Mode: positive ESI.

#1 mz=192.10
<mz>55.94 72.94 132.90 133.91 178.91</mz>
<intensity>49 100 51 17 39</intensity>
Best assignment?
Reads as inorganic or metal-containing ion. This scan alone may not settle the call. Retention time: 9.2 min.

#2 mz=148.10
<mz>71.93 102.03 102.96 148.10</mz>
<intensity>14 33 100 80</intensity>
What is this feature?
Reads as inorganic or metal-containing ion. This scan alone may not settle the call. Retention time: 9.2 min.

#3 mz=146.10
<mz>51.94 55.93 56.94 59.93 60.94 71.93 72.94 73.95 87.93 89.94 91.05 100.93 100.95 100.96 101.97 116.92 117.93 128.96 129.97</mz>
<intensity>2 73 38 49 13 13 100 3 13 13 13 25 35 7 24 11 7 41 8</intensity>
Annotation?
Reads as inorganic or metal-containing ion. This scan alone may not settle the call. Retention time: 9.2 min.

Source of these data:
MS platform: ABI Sciex 5600 TripleTOF
Preparation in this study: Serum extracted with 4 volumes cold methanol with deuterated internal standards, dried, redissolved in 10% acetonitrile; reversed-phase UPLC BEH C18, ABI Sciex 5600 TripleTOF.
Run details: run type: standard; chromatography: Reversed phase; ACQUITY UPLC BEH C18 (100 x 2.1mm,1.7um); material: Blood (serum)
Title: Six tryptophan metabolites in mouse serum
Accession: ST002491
